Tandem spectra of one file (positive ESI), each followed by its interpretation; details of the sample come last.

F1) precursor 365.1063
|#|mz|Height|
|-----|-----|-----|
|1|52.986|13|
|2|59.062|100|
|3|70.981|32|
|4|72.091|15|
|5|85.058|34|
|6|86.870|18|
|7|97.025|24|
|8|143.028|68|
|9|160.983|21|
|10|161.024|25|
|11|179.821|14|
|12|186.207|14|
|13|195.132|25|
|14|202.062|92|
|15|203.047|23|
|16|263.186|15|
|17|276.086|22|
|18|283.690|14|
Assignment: Ion formula C12H22NaO11+; adduct and structure open. A better scan would help confirm this. Much of the strong signal is not assigned to this ion. Retention 89 s.

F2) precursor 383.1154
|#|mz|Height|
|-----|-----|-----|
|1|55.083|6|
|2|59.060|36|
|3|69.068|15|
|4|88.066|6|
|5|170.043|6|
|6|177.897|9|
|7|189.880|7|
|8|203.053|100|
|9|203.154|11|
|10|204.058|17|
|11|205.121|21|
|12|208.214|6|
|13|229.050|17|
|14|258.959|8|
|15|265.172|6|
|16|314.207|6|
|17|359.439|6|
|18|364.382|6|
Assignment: Losses from the precursor: C6H12O6 to 203.053. Low-mass fragments fit 59.060 C2H7N2+. Retention 93 s.

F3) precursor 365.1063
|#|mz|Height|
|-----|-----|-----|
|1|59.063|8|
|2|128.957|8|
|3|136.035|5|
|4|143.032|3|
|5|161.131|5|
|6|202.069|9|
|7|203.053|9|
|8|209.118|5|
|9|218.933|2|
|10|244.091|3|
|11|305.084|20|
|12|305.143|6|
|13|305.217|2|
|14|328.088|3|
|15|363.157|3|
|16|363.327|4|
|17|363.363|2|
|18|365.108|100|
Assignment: Ion formula C12H22NaO11+; adduct and structure open. A better scan would help confirm this. Retention 94 s.

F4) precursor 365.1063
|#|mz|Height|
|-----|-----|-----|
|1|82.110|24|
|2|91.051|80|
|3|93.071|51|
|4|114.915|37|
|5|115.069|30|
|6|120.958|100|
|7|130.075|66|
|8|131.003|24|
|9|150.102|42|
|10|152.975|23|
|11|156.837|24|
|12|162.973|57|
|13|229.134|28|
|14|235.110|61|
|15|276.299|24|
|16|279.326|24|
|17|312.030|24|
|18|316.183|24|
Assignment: Best ion formula, uncertain: C12H22NaO11+. A better scan would help confirm this. Much of the strong signal is not assigned to this ion. Retention 94 s.

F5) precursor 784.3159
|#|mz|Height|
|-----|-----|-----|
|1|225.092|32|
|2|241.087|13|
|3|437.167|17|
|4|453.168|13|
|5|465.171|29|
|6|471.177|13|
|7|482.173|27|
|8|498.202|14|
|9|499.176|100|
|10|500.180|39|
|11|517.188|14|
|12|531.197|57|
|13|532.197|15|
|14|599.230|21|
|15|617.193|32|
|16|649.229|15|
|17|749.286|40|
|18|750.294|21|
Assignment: Best ion formula, uncertain: C40H50NO15+. Retention 101 s.
Peak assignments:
- 750.294 = C40H46O14+•
- 749.286 = C40H45O14+ loss of H2O + NH3
- 649.229 = C35H37O12+ loss of C5H13NO3
- 599.230 = C28H39O14+ loss of C12H11NO
- 532.197 = C30H30NO8+
- 531.197 = C31H31O8+
- 499.176 = C30H27O7+
- 498.202 = C31H30O6+•
- 482.173 = C30H26O6+•
- 471.177 = C29H27O6+
- 453.168 = C29H25O5+
- 437.167 = C18H29O12+
- 241.087 = C15H13O3+
- 225.092 = C15H13O2+

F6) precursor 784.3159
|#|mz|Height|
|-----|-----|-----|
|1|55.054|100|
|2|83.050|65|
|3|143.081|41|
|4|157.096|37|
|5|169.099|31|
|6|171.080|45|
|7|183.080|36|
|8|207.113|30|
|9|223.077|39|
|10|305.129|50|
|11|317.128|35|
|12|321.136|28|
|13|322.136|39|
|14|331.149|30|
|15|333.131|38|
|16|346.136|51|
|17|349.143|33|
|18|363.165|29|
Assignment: Low-mass fragments fit 143.081 C6H11N2O2+, 83.050 C5H7O+, 55.054 C4H7+. Retention 106 s.

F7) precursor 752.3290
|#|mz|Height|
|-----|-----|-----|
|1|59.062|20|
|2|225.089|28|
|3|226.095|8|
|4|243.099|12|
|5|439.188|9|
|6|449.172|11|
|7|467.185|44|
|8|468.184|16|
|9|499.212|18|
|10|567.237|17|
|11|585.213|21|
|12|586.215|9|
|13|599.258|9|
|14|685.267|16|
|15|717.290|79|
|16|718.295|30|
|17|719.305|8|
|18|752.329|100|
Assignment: C40H50NO13+; most likely C40H46O13 as [M+NH4]+. No structure assigned. A better scan would help confirm this. Retention 154 s.
Peak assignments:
- 752.329 = precursor
- 717.290 = C40H45O12+ loss of H2O + NH3
- 685.267 = C39H41O11+ loss of CH9NO2
- 599.258 = C28H41NO13+•
- 499.212 = C31H31O6+
- 467.185 = C30H27O5+
- 439.188 = C29H27O4+
- 225.089 = C15H13O2+

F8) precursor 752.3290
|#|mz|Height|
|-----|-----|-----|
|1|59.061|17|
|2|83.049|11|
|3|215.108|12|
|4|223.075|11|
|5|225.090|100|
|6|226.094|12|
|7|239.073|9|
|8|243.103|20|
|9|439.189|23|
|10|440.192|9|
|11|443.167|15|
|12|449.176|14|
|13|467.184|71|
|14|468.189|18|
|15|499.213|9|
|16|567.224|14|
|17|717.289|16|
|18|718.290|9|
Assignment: C40H50NO13+; most likely C40H46O13 as [M+NH4]+. No structure assigned. A better scan would help confirm this. Retention 154 s.
Peak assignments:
- 718.290 = C39H44NO12+ loss of CH6O
- 717.289 = C40H45O12+ loss of H2O + NH3
- 567.224 = C31H35O10+ loss of C9H15NO3
- 499.213 = C31H31O6+
- 467.184 = C30H27O5+
- 443.167 = C24H27O8+
- 439.189 = C29H27O4+
- 243.103 = C15H15O3+
- 225.090 = C15H13O2+
- 223.075 = C15H11O2+
- 215.108 = C14H15O2+
- 83.049 = C5H7O+

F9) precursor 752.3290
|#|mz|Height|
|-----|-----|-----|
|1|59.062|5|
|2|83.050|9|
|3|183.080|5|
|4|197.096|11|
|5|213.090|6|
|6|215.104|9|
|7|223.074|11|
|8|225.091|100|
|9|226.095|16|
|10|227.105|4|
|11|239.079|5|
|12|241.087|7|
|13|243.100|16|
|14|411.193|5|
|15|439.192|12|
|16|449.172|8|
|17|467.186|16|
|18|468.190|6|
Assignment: C40H50NO13+; most likely C40H46O13 as [M+NH4]+. No structure assigned. Retention 154 s.
Candidates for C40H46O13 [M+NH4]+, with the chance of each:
- CC=C(C)C(=O)OCC1(O)C2CC2C2(C)C1CC1=C(COC(=O)CCC(=O)O)C(=O)OC13C1C(=C(C)C(=O)OC)C(=O)C(O)C4(C)C1=C(CC32)C1CC14 (10%)
- other (90%)
Peak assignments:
- 467.186 = C30H27O5+
- 439.192 = C29H27O4+
- 411.193 = C28H27O3+
- 243.100 = C15H15O3+
- 241.087 = C15H13O3+
- 227.105 = C15H15O2+
- 225.091 = C15H13O2+
- 223.074 = C15H11O2+
- 213.090 = C14H13O2+
- 197.096 = C14H13O+
- 183.080 = C13H11O+
- 83.050 = C5H7O+

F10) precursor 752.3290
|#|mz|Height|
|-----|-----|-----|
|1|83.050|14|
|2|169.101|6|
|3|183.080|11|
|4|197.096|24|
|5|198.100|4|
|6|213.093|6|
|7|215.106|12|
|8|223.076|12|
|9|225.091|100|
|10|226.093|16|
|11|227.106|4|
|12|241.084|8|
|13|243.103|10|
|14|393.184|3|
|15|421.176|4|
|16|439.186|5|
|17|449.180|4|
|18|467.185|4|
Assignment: C40H50NO13+; most likely C40H46O13 as [M+NH4]+. No structure assigned. Retention 155 s.
Candidates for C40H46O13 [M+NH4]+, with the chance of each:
- CC=C(C)C(=O)OCC1(O)C2CC2C2(C)C1CC1=C(COC(=O)CCC(=O)O)C(=O)OC13C1C(=C(C)C(=O)OC)C(=O)C(O)C4(C)C1=C(CC32)C1CC14 (10%)
- other (90%)
Peak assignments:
- 467.185 = C30H27O5+
- 449.180 = C23H29O9+
- 243.103 = C15H15O3+
- 241.084 = C15H13O3+
- 225.091 = C15H13O2+
- 223.076 = C15H11O2+
- 215.106 = C14H15O2+
- 197.096 = C14H13O+
- 183.080 = C13H11O+
- 169.101 = C13H13+
- 83.050 = C5H7O+

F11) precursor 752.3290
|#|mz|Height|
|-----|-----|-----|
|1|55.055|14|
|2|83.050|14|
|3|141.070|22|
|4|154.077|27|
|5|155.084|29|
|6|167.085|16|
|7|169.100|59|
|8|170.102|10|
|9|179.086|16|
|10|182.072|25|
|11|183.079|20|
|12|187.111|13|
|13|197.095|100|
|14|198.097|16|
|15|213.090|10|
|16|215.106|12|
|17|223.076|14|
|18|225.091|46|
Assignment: C40H50NO13+; most likely C40H46O13 as [M+NH4]+. No structure assigned. A better scan would help confirm this. Retention 155 s.
Peak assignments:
- 225.091 = C15H13O2+
- 223.076 = C15H11O2+
- 215.106 = C14H15O2+
- 213.090 = C14H13O2+
- 197.095 = C14H13O+
- 187.111 = C13H15O+
- 182.072 = C13H10O+•
- 179.086 = C14H11+
- 167.085 = C13H11+
- 154.077 = C12H10+•
- 141.070 = C11H9+
- 83.050 = C5H7O+
- 55.055 = C4H7+

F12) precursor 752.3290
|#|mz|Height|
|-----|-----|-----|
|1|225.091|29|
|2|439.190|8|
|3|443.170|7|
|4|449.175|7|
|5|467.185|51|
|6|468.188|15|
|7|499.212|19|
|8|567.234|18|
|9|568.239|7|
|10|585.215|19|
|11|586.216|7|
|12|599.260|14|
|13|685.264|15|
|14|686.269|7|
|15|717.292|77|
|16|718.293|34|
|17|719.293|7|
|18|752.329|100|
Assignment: Best ion formula, uncertain: C40H50NO13+. A better scan would help confirm this. Retention 156 s.
Peak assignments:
- 752.329 = precursor
- 717.292 = C40H45O12+ loss of H2O + NH3
- 685.264 = C39H41O11+ loss of CH9NO2
- 599.260 = C36H39O8+ loss of C4H11NO5
- 567.234 = C27H37NO12+•
- 499.212 = C31H31O6+
- 467.185 = C30H27O5+
- 443.170 = C24H27O8+
- 439.190 = C29H27O4+
- 225.091 = C15H13O2+

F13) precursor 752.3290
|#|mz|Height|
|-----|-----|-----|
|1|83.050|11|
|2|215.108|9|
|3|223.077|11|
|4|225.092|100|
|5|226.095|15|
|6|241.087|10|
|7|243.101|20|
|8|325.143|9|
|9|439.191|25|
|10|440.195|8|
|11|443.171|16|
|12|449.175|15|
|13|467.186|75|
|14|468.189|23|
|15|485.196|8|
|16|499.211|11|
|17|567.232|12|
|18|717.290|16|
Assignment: C40H50NO13+; most likely C40H46O13 as [M+NH4]+. No structure assigned. A better scan would help confirm this. Retention 157 s.
Peak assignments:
- 717.290 = C40H45O12+ loss of H2O + NH3
- 567.232 = C27H37NO12+•
- 499.211 = C31H31O6+
- 485.196 = C30H29O6+
- 467.186 = C30H27O5+
- 443.171 = C24H27O8+
- 439.191 = C29H27O4+
- 325.143 = C20H21O4+
- 243.101 = C15H15O3+
- 241.087 = C15H13O3+
- 225.092 = C15H13O2+
- 223.077 = C15H11O2+
- 215.108 = C14H15O2+
- 83.050 = C5H7O+

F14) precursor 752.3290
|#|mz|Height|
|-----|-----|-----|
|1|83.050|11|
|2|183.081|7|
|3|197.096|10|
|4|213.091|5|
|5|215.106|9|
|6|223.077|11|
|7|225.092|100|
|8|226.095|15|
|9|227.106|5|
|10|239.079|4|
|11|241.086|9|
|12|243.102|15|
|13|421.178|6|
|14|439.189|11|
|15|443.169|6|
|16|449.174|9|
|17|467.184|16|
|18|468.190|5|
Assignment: C40H50NO13+; most likely C40H46O13 as [M+NH4]+. No structure assigned. Retention 157 s.
Candidates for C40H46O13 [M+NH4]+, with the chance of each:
- CC=C(C)C(=O)OCC1(O)C2CC2C2(C)C1CC1=C(COC(=O)CCC(=O)O)C(=O)OC13C1C(=C(C)C(=O)OC)C(=O)C(O)C4(C)C1=C(CC32)C1CC14 (10%)
- other (90%)
Peak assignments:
- 467.184 = C30H27O5+
- 443.169 = C24H27O8+
- 439.189 = C29H27O4+
- 421.178 = C29H25O3+
- 243.102 = C15H15O3+
- 241.086 = C15H13O3+
- 227.106 = C15H15O2+
- 225.092 = C15H13O2+
- 223.077 = C15H11O2+
- 215.106 = C14H15O2+
- 213.091 = C14H13O2+
- 197.096 = C14H13O+
- 183.081 = C13H11O+
- 83.050 = C5H7O+

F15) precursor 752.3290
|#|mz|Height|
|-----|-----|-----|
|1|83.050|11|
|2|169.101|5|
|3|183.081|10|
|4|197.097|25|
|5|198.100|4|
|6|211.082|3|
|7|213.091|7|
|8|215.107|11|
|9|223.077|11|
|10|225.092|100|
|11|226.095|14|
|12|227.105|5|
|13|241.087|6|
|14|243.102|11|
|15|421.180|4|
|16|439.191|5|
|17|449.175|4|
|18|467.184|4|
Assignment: C40H50NO13+; most likely C40H46O13 as [M+NH4]+. No structure assigned. Retention 157 s.
Candidates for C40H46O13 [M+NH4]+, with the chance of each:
- CC=C(C)C(=O)OCC1(O)C2CC2C2(C)C1CC1=C(COC(=O)CCC(=O)O)C(=O)OC13C1C(=C(C)C(=O)OC)C(=O)C(O)C4(C)C1=C(CC32)C1CC14 (10%)
- other (90%)
Peak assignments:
- 467.184 = C30H27O5+
- 439.191 = C29H27O4+
- 243.102 = C15H15O3+
- 241.087 = C15H13O3+
- 225.092 = C15H13O2+
- 223.077 = C15H11O2+
- 215.107 = C14H15O2+
- 213.091 = C14H13O2+
- 197.097 = C14H13O+
- 183.081 = C13H11O+
- 169.101 = C13H13+

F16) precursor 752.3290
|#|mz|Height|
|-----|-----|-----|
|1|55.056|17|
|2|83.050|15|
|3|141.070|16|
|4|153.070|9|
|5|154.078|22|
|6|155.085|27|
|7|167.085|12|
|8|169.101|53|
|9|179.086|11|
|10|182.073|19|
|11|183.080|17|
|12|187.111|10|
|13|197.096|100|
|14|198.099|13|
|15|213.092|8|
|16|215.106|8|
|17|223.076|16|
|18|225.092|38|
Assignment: C40H50NO13+; most likely C40H46O13 as [M+NH4]+. No structure assigned. A better scan would help confirm this. Retention 158 s.
Peak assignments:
- 225.092 = C15H13O2+
- 223.076 = C15H11O2+
- 215.106 = C14H15O2+
- 213.092 = C14H13O2+
- 197.096 = C14H13O+
- 187.111 = C13H15O+
- 183.080 = C13H11O+
- 182.073 = C13H10O+•
- 179.086 = C14H11+
- 169.101 = C13H13+
- 167.085 = C13H11+
- 155.085 = C12H11+
- 154.078 = C12H10+•
- 153.070 = C12H9+
- 141.070 = C11H9+

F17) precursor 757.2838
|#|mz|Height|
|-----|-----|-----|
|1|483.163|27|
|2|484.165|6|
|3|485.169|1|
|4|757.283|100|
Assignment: C40H46NaO13+; most likely C40H46O13 as [M+Na]+. No structure assigned. Another ion of the same compound would help confirm this. Retention 158 s.

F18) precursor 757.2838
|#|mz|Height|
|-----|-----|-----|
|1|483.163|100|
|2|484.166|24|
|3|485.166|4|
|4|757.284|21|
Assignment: C40H46NaO13+; most likely C40H46O13 as [M+Na]+. No structure assigned. Another ion of the same compound would help confirm this. Retention 158 s.

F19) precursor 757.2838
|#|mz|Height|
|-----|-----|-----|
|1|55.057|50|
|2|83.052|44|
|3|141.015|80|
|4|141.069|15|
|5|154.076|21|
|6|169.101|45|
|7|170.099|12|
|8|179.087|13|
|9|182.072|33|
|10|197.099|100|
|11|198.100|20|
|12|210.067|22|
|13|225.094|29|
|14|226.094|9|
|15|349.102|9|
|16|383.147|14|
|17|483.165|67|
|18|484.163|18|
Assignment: C40H46NaO13+; most likely C40H46O13 as [M+Na]+. No structure assigned. Another ion of the same compound would help confirm this. Retention 159 s.
Peak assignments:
- 210.067 = C14H10O2+•
- 182.072 = C13H10O+•
- 169.101 = C13H13+
- 141.015 = C4H6NaO4+

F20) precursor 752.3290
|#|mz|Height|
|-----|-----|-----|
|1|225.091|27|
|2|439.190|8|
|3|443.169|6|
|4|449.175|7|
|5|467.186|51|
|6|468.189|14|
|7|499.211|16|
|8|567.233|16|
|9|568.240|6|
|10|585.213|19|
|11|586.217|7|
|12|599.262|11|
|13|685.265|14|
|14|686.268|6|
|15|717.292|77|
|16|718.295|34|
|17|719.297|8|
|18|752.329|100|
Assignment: Best ion formula, uncertain: C40H50NO13+. A better scan would help confirm this. Retention 162 s.
Peak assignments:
- 752.329 = precursor
- 717.292 = C40H45O12+ loss of H2O + NH3
- 685.265 = C39H41O11+ loss of CH9NO2
- 599.262 = C36H39O8+ loss of C4H11NO5
- 568.240 = C27H38NO12+ loss of C13H12O
- 567.233 = C27H37NO12+•
- 499.211 = C31H31O6+
- 467.186 = C30H27O5+
- 443.169 = C24H27O8+
- 439.190 = C29H27O4+
- 225.091 = C15H13O2+

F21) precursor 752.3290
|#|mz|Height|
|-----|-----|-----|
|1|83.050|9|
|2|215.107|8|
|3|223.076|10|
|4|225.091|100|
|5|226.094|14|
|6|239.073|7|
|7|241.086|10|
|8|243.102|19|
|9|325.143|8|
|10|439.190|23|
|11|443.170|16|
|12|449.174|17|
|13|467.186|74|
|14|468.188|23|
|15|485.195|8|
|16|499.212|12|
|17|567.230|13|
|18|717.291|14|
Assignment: C40H50NO13+; most likely C40H46O13 as [M+NH4]+. No structure assigned. A better scan would help confirm this. Retention 162 s.
Peak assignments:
- 717.291 = C40H45O12+ loss of H2O + NH3
- 567.230 = C27H37NO12+•
- 499.212 = C31H31O6+
- 485.195 = C30H29O6+
- 467.186 = C30H27O5+
- 443.170 = C24H27O8+
- 439.190 = C29H27O4+
- 325.143 = C20H21O4+
- 243.102 = C15H15O3+
- 241.086 = C15H13O3+
- 225.091 = C15H13O2+
- 223.076 = C15H11O2+
- 215.107 = C14H15O2+
- 83.050 = C5H7O+

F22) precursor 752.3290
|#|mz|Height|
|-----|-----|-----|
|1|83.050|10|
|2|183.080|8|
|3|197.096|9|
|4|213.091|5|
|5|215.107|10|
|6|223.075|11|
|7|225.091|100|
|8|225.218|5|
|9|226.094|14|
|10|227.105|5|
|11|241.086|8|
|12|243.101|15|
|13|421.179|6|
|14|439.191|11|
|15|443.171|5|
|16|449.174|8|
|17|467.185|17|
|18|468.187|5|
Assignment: C40H50NO13+; most likely C40H46O13 as [M+NH4]+. No structure assigned. Retention 163 s.
Candidates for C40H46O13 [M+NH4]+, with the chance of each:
- CC=C(C)C(=O)OCC1(O)C2CC2C2(C)C1CC1=C(COC(=O)CCC(=O)O)C(=O)OC13C1C(=C(C)C(=O)OC)C(=O)C(O)C4(C)C1=C(CC32)C1CC14 (10%)
- other (90%)
Peak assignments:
- 467.185 = C30H27O5+
- 443.171 = C24H27O8+
- 439.191 = C29H27O4+
- 421.179 = C29H25O3+
- 243.101 = C15H15O3+
- 241.086 = C15H13O3+
- 225.091 = C15H13O2+
- 223.075 = C15H11O2+
- 215.107 = C14H15O2+
- 213.091 = C14H13O2+
- 197.096 = C14H13O+
- 183.080 = C13H11O+
- 83.050 = C5H7O+

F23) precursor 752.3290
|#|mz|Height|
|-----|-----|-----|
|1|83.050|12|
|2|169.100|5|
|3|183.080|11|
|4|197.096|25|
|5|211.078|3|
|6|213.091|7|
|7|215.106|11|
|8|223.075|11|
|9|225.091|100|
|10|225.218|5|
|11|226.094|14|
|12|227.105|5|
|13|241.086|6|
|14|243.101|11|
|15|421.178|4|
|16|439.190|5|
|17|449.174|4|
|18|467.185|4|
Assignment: C40H50NO13+; most likely C40H46O13 as [M+NH4]+. No structure assigned. Retention 163 s.
Candidates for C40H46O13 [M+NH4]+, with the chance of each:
- CC=C(C)C(=O)OCC1(O)C2CC2C2(C)C1CC1=C(COC(=O)CCC(=O)O)C(=O)OC13C1C(=C(C)C(=O)OC)C(=O)C(O)C4(C)C1=C(CC32)C1CC14 (10%)
- other (90%)
Peak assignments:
- 467.185 = C30H27O5+
- 439.190 = C29H27O4+
- 243.101 = C15H15O3+
- 241.086 = C15H13O3+
- 225.091 = C15H13O2+
- 223.075 = C15H11O2+
- 215.106 = C14H15O2+
- 213.091 = C14H13O2+
- 197.096 = C14H13O+
- 183.080 = C13H11O+
- 169.100 = C13H13+
- 83.050 = C5H7O+

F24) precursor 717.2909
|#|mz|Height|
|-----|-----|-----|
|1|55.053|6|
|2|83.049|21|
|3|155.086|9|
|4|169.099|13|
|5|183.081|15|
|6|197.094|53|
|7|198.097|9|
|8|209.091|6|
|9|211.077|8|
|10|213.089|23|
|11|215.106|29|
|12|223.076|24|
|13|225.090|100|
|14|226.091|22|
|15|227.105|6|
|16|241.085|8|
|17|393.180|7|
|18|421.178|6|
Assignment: Low-mass fragments fit 155.086 C12H11+, 55.053 C4H7+. Retention 165 s.

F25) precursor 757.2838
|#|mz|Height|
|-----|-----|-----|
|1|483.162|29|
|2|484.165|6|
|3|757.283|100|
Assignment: C40H46NaO13+; most likely C40H46O13 as [M+Na]+. No structure assigned. Another ion of the same compound would help confirm this. Retention 165 s.

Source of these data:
Organism: Sarcandra glabra
MS platform: 6520B Q-TOF LC/MS
Preparation in this study: Purified compound standards analysed by LC-MS/MS on an Agilent 6520B Q-TOF in positive ion mode.
Material: lindenane sesquiterpenoid standard, formula C40H46O13
Run type: standard
Dataset: Lindenane sesquiterpenoids from Sarcandra glabra
